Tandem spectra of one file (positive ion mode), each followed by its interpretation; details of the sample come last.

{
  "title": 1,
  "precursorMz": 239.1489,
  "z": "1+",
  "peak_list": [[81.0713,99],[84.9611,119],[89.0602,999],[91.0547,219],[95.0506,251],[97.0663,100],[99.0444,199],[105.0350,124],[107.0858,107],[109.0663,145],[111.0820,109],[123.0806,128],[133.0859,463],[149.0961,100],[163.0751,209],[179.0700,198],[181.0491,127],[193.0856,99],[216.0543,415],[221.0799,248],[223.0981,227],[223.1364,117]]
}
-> Tentative composition C10H23O6+. May be an in-source fragment. RT = 67 s

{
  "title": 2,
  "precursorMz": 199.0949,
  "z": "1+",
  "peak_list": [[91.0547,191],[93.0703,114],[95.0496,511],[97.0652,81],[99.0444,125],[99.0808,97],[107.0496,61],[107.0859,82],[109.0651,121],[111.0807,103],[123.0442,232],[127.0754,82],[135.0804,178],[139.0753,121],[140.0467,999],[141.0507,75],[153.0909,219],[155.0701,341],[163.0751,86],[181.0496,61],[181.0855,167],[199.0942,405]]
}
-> Neutral losses: H2O to 181.0855, CH2O2 to 153.0909. Fragments with one fitting formula: 155.0701 C8H11O3+, 127.0754 C7H11O2+, 123.0442 C7H7O2+, 111.0807 C7H11O+, 109.0651 C7H9O+, 107.0859 C8H11+, 107.0496 C7H7O+, 99.0808 C6H11O+, 99.0444 C5H7O2+, 97.0652 C6H9O+, 95.0496 C6H7O+, 91.0547 C7H7+. No confident formula. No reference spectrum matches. RT = 67 s

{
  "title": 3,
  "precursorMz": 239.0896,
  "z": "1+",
  "peak_list": [[84.9611,168],[89.0602,827,"C4H9O2+"],[91.0547,335,"C7H7+"],[95.0496,260,"C6H7O+"],[95.0860,138,"C7H11+"],[99.0445,242,"C5H7O2+"],[105.0338,165,"C7H5O+"],[109.0651,155,"C7H9O+"],[111.0820,178],[123.0821,179],[133.0859,402,"C6H13O3+"],[137.0233,132,"C7H5O3+"],[151.0759,140,"C9H11O2+ (loss of CH5NaO3)"],[163.0754,233,"C10H11O2+ (loss of H5NaO3)"],[177.0907,128],[179.0701,248,"C10H11O3+ (loss of H5NaO2)"],[181.0493,144],[216.0541,472],[221.0796,263],[223.0982,236],[223.1362,156],[239.0887,999,"C10H16NaO5+ precursor"]]
}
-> Tentative composition C10H16NaO5+. A better scan would help confirm this. RT = 67 s

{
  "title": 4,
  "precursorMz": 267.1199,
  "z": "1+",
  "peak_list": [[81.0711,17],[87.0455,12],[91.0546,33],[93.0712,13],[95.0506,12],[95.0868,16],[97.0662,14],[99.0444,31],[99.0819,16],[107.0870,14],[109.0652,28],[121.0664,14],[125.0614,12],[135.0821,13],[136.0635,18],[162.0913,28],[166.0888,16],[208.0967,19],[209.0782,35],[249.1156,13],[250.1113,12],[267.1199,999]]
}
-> Tentative composition C12H20NaO5+. A better scan would help confirm this. RT = 68 s

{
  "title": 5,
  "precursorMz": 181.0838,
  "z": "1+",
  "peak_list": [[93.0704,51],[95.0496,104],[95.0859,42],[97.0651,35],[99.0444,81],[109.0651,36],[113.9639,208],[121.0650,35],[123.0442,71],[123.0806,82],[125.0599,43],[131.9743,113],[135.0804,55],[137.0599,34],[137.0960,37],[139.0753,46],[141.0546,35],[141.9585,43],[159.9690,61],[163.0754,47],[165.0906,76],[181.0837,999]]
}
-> Tentative composition C8H14NaO3+. The call may need more than this one scan. RT = 68 s

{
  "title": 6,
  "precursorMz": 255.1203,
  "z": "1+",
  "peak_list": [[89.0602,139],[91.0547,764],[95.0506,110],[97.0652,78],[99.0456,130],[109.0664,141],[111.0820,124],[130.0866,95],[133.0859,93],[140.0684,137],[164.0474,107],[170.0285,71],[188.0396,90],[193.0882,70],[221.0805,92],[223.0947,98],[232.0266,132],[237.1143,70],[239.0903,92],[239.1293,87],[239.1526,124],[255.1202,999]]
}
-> Tentative composition C11H20NaO5+. RT = 68 s

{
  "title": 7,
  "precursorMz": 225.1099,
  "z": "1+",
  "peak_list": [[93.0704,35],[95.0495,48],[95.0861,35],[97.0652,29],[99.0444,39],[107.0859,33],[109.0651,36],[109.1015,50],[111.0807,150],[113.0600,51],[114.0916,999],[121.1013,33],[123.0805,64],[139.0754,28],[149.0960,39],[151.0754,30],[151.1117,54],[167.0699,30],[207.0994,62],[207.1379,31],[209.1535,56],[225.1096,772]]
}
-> Tentative composition C10H18NaO4+. Much of the strong signal is not assigned to this ion. RT = 69 s

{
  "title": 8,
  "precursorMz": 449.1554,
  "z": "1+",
  "peak_list": [[84.0449,137,"C4H6NO+"],[101.0725,35],[123.0442,112,"C7H7O2+"],[130.0499,616,"C5H8NO3+"],[131.0536,45],[139.0389,75,"C7H7O3+"],[147.0445,56,"C9H7O2+"],[147.0763,999,"C5H11N2O3+"],[148.0804,70],[151.0389,354,"C8H7O3+"],[152.0444,24],[163.0412,34],[165.0569,46],[181.0494,57,"C9H9O4+"],[188.0732,28],[193.0524,46],[285.0813,29],[303.0392,23],[303.0537,40],[303.0859,737,"C16H15O6+"],[304.0891,148],[305.0963,23]]
}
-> Likely formula C21H24N2O9 ([M+H]+, ion C21H25N2O9+). RT = 69 s.
Possible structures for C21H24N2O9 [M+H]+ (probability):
- NC(=O)CCC(NCc1c(O)cc(O)c2c1OC(c1ccc(O)c(O)c1)C(O)C2)C(=O)O (in silico) (0.15)
- not listed (0.85)

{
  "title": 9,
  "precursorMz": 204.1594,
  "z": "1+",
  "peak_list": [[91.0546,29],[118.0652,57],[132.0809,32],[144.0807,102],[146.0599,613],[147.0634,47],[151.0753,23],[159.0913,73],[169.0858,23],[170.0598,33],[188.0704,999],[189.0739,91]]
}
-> Tentative composition C10H22NO3+. A better scan would help confirm this. Much of the strong signal is not assigned to this ion. RT = 70 s

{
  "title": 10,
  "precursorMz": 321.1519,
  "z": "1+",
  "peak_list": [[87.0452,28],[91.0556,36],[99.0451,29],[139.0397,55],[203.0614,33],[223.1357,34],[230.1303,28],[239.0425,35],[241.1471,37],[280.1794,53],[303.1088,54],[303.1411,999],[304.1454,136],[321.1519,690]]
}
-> Neutral losses: H2O to 303.1411. Tentative formulas, best first: C18H25O3S+, score 0.21. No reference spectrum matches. RT = 70 s

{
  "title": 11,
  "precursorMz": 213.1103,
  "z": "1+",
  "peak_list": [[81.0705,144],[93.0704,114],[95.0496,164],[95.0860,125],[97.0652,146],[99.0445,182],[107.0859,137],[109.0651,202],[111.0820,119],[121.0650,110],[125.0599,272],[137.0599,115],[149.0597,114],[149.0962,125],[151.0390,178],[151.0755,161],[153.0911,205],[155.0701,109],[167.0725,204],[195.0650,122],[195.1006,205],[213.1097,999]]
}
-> Tentative composition C9H18NaO4+. The call may need more than this one scan. RT = 70 s

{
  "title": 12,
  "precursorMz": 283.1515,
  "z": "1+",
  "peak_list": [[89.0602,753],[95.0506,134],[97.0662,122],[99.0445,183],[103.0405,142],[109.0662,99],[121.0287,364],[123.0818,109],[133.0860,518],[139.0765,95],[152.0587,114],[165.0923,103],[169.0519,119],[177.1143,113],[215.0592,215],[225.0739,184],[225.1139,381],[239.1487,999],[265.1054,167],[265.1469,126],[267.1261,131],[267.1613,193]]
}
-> Fragments with one fitting formula: 133.0860 C6H13O3+, 99.0445 C5H7O2+, 89.0602 C4H9O2+. No confident formula. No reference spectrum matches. RT = 70 s

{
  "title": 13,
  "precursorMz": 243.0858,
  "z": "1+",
  "peak_list": [[81.0704,261,"C6H9+"],[95.0496,295,"C6H7O+"],[102.0917,716],[109.0651,232,"C7H9O+"],[123.1185,269],[127.1119,231,"C8H15O+"],[140.0468,569,"C7H8O3+•"],[155.0702,999,"C8H11O3+ (loss of C3H4O3)"],[179.0701,214,"C10H11O3+ (loss of CH2O2 + H2O)"],[181.0495,587,"C9H9O4+ (loss of C2H6O2)"],[193.0494,295,"C10H9O4+ (loss of CH6O2)"],[193.1385,683],[197.0485,212],[199.0645,265],[202.1071,318],[207.0649,280,"C11H11O4+ (loss of 2 H2O)"],[215.0588,777],[217.0749,356],[225.0762,217,"C11H13O5+ (loss of H2O)"],[226.1556,254],[233.0695,332],[243.0845,289,"C11H15O6+ precursor"]]
}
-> Likely formula C11H14O6 ([M+H]+, ion C11H15O6+). A better scan would help confirm this. RT = 71 s.
Possible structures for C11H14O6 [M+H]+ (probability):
- 2,3-dihydroxy-1-(4-hydroxy-3,5-dimethoxyphenyl)propan-1-one, COc1cc(C(=O)C(O)CO)cc(OC)c1O (0.39)
- methyl 2-hydroxy-2-(4-hydroxy-3,5-dimethoxyphenyl)acetate, COC(=O)C(O)c1cc(OC)c(O)c(OC)c1 (0.03)
- not listed (0.58)

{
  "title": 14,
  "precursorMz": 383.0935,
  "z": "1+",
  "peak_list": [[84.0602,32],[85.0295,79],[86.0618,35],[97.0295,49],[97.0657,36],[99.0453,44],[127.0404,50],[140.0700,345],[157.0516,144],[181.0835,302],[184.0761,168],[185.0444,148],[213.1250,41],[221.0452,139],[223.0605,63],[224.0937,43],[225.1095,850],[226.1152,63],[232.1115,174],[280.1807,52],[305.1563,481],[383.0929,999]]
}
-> Tentative composition C15H20NaO10+. RT = 72 s

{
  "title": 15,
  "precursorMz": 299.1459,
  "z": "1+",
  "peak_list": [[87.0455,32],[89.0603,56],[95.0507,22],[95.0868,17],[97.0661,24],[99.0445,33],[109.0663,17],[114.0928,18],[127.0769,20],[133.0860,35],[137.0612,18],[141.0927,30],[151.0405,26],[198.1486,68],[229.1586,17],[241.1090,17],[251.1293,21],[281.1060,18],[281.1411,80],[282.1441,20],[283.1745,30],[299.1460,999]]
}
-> The ion is C13H24NaO6+. A better scan would help confirm this. RT = 72 s

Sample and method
Listed for the study as a whole: Homo sapiens, environmental samples
Acquired on: Orbitrap (Q-Exactive)
Preparation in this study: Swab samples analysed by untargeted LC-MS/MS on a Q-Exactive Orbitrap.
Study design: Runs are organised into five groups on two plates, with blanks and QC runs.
Material: swab
